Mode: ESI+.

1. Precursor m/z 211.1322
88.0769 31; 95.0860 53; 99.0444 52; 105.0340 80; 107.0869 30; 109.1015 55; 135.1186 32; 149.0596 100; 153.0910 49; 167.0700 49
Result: The ion is C12H19O3+. RT 0.3 min.

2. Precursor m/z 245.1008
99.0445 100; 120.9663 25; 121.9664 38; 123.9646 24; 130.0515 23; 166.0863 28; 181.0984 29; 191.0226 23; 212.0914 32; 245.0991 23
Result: Small ions: 99.0445 C5H7O2+. RT 0.6 min.

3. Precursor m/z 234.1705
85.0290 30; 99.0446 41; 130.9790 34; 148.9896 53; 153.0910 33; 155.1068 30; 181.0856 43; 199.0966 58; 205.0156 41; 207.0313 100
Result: Likely formula C11H20O4 ([M+NH4]+, ion C11H24NO4+). Some main peaks are unassigned, so the spectrum may be mixed. RT 0.7 min.

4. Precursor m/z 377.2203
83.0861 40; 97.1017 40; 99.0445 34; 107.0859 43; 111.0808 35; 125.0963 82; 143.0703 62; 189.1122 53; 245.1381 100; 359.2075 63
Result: The ion at 189.1122 would be the monomer if this is a proton-bound dimer. Small ions: 111.0808 C7H11O+, 107.0859 C8H11+, 99.0445 C5H7O2+, 97.1017 C7H13+, 83.0861 C6H11+. RT 3.4 min.

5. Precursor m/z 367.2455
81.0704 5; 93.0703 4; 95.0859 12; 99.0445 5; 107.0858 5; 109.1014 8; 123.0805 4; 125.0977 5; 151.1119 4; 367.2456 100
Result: Tentatively the lipid FA 18:1;O3 methyl ester (C19H36O5, [M+Na]+). This ion alone may not settle the call. Estimated probability 0.61. RT 4.5 min.
Assigned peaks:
  81.0704 C6H9+
  93.0703 C7H9+
  95.0859 C7H11+
  99.0445 C5H7O2+
  107.0858 C8H11+
  109.1014 C8H13+
  151.1119 C10H15O+
  367.2456 C19H36NaO5+ (precursor)

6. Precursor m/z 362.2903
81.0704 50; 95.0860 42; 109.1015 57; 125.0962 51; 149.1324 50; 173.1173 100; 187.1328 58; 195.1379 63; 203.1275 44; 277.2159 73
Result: Likely formula C19H36O5 ([M+NH4]+, ion C19H40NO5+). Estimated probability 0.95. RT 4.5 min.
Assigned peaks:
  81.0704 C6H9+
  95.0860 C7H11+
  109.1015 C8H13+
  149.1324 C11H17+
  173.1173 C9H17O3+
  187.1328 C10H19O3+
  195.1379 C12H19O2+
  203.1275 C10H19O4+
  277.2159 C18H29O2+

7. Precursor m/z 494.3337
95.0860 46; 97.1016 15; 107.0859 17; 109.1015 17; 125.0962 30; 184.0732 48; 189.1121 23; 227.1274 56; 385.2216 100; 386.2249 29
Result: Small ions: 109.1015 C8H13+, 107.0859 C8H11+, 97.1016 C7H13+, 95.0860 C7H11+. RT 4.9 min.

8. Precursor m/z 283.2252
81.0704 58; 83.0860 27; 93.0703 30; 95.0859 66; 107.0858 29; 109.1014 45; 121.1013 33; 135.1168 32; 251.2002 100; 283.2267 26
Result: Tentatively the lipid FA 16:2;O methyl ester (C17H30O3, [M+H]+). Estimated probability 0.79. RT 5.0 min.
Assigned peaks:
  81.0704 C6H9+
  83.0860 C6H11+
  93.0703 C7H9+
  95.0859 C7H11+
  107.0858 C8H11+
  109.1014 C8H13+
  135.1168 C10H15+
  251.2002 C16H27O2+
  283.2267 C17H31O3+ (precursor)

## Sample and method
Listed for the study as a whole: Homo sapiens, environmental samples
Mass spectrometer: Orbitrap (Q-Exactive)
Preparation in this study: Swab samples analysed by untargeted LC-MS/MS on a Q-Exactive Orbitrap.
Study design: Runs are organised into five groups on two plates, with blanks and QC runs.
Material: swab
